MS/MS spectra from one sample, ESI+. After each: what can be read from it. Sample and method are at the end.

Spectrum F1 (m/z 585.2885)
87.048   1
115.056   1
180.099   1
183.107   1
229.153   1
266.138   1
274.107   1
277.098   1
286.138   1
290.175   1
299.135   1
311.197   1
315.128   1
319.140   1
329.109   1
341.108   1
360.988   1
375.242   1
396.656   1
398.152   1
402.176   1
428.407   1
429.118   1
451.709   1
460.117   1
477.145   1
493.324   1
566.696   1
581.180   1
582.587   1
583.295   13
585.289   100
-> Ion formula probably C24H50KO13+. This scan alone may not settle the call. Eluted at 2.9 min.

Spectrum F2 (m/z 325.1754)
83.086   3
124.076   9 (C7H10NO+)
126.092   8 (C7H12NO+)
136.075   30 (C8H10NO+)
140.068   2
164.070   83 (C9H10NO2+)
165.075   6
182.081   100 (C9H12NO3+)
183.084   13
289.152   3
323.159   2
325.178   3 (precursor)
-> Ion formula probably C16H25N2O5+. This scan alone may not settle the call. Eluted at 2.8 min.

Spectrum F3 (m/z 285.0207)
80.050   3
86.096   3
92.050   7 (C6H6N+ from *c1ccc(N)cc1)
108.045   26 (C6H6NO+)
110.059   4
120.008   3
120.081   3
130.043   2
130.063   2
132.015   2
137.097   2
138.023   2
141.088   2
142.064   2
143.072   3
155.887   2
156.011   100 (C6H6NO2S+ from *S(=O)(=O)c1ccc(N)cc1)
157.014   11
161.079   3
182.068   3
184.076   3
201.161   2
209.802   2
219.045   3
229.151   5
241.093   4
242.118   3
244.122   2
251.162   2
262.184   2
269.107   3
275.125   2
285.020   46 (precursor)
-> [M+H]+ of C10H9ClN4O2S, probably Sulfachloropyridazine, Nc1ccc(S(=O)(=O)Nc2ccc(Cl)nn2)cc1. Likely class: Benzene and substituted derivatives. Eluted at 2.8 min.
Chance of each structure for C10H9ClN4O2S [M+H]+: Sulfachloropyridazine, Nc1ccc(S(=O)(=O)Nc2ccc(Cl)nn2)cc1 (0.86); Sulfaclozine, Nc1ccc(S(=O)(=O)Nc2cncc(Cl)n2)cc1 (0.04); other (0.10)

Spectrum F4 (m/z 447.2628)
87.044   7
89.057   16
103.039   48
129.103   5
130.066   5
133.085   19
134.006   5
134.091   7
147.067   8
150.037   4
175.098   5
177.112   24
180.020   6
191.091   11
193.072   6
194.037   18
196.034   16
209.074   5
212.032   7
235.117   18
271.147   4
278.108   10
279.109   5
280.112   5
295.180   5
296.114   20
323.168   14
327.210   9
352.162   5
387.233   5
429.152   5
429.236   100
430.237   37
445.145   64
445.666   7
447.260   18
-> Small ions: 103.039 C4H7O3+, 87.044 C4H7O2+. No confident formula. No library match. Eluted at 2.7 min.

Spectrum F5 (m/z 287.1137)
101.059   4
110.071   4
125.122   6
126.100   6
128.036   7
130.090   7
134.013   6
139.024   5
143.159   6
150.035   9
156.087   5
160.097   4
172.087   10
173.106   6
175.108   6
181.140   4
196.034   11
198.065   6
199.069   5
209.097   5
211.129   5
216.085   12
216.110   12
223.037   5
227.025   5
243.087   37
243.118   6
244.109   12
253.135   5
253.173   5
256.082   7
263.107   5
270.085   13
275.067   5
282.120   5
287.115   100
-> [M+H]+ of C14H14N4O3, probably 10-(2-hydroxyethyl)-7,8-dimethylbenzo[g]pteridine-2,4-dione, Cc1cc2nc3c(=O)[nH]c(=O)nc-3n(CCO)c2cc1C. Eluted at 2.6 min.

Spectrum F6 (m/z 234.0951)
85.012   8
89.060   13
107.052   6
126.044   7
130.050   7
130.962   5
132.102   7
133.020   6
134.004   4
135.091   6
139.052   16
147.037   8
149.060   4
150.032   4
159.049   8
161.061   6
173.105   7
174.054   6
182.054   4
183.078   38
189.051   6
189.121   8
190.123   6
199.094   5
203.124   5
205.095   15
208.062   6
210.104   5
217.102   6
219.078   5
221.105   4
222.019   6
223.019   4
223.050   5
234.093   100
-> Small ions: 89.060 C4H9O2+. Possible markers: 89.060 (polyethylene glycol unit). No confident formula. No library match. Eluted at 2.6 min.

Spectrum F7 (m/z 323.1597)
124.076   15 (C7H10NO+)
136.076   22 (C8H10NO+)
164.071   59 (C9H10NO2+)
165.079   4
182.081   100 (C9H12NO3+)
183.084   9
-> Ion formula probably C16H23N2O5+. Eluted at 2.8 min.

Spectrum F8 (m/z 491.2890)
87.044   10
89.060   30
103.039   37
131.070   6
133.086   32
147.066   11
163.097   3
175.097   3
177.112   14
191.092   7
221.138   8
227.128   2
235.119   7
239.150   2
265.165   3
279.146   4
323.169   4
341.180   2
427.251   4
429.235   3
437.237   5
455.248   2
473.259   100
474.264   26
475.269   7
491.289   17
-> Ion formula probably C28H44O5P+. This spectrum alone may not be enough to confirm it. Eluted at 2.7 min.

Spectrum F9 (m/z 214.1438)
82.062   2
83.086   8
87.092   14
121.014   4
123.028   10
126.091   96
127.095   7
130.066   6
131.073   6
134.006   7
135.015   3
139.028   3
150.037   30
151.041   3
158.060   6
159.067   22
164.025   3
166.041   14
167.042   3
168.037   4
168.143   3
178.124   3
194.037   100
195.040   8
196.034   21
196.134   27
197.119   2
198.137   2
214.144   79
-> C11H20NO3+; most likely C11H19NO3 as [M+H]+. No structure assigned. Some main peaks are unassigned, so the spectrum may be mixed. Eluted at 2.7 min.

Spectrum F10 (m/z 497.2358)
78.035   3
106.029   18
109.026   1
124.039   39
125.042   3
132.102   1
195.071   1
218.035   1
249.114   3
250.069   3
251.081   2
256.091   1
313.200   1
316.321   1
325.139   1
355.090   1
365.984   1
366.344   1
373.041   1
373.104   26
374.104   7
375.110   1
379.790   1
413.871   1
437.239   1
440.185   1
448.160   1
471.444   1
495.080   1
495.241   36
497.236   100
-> Small ions: 124.039 C6H6NO2+, 78.035 C5H4N+. No confident formula. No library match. Eluted at 2.7 min.

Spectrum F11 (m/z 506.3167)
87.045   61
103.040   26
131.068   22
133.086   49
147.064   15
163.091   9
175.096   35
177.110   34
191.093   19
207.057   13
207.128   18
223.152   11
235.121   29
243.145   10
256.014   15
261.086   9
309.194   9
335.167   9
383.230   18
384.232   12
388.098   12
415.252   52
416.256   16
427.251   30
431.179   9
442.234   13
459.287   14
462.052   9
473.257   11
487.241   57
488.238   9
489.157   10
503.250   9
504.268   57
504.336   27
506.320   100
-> Losses from the precursor: C3H9NO2 to 415.252. Small ions: 87.045 C4H7O2+. No confident formula. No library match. Eluted at 2.7 min.

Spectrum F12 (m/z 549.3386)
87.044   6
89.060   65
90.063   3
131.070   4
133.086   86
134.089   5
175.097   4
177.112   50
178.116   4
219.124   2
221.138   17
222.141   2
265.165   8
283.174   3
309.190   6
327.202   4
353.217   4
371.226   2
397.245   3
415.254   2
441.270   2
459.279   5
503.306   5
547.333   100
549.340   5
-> Small ions: 133.086 C6H13O3+, 89.060 C4H9O2+, 87.044 C4H7O2+. Possible markers: 133.086 (polyethylene glycol unit), 89.060 (polyethylene glycol unit). No confident formula. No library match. Eluted at 2.9 min.

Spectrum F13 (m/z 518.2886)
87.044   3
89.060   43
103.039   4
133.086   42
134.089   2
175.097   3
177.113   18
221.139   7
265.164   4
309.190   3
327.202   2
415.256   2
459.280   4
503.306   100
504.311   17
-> Small ions: 133.086 C6H13O3+, 89.060 C4H9O2+. Possible markers: 133.086 (polyethylene glycol unit), 89.060 (polyethylene glycol unit). No confident formula. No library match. Eluted at 2.8 min.

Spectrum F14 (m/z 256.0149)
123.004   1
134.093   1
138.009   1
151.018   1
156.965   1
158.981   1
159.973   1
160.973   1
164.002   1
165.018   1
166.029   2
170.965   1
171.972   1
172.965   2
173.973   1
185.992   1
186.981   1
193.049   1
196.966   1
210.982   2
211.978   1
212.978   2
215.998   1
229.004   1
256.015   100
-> [M+H]+ of C9H7Cl2N5, probably lamotrigine, Nc1nnc(-c2cccc(Cl)c2Cl)c(N)n1. Eluted at 2.7 min.

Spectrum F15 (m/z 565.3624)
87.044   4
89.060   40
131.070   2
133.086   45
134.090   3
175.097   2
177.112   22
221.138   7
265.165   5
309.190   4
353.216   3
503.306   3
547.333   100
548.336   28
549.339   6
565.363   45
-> Small ions: 133.086 C6H13O3+, 89.060 C4H9O2+. Possible markers: 133.086 (polyethylene glycol unit), 89.060 (polyethylene glycol unit). No confident formula. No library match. Eluted at 2.9 min.

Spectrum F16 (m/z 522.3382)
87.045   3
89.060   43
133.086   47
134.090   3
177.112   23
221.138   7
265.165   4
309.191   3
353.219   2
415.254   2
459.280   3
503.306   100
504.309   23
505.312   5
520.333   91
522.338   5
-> Small ions: 133.086 C6H13O3+, 89.060 C4H9O2+. Possible markers: 133.086 (polyethylene glycol unit), 89.060 (polyethylene glycol unit). No confident formula. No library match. Eluted at 2.8 min.

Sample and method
Species: Homo sapiens
Acquired on: maXis
Study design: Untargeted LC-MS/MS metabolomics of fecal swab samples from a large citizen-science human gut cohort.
Material: feces
Extract: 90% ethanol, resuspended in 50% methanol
Clinical group: unhealthy (not otherwise specified)
Data set: AmericanGut3K dataset
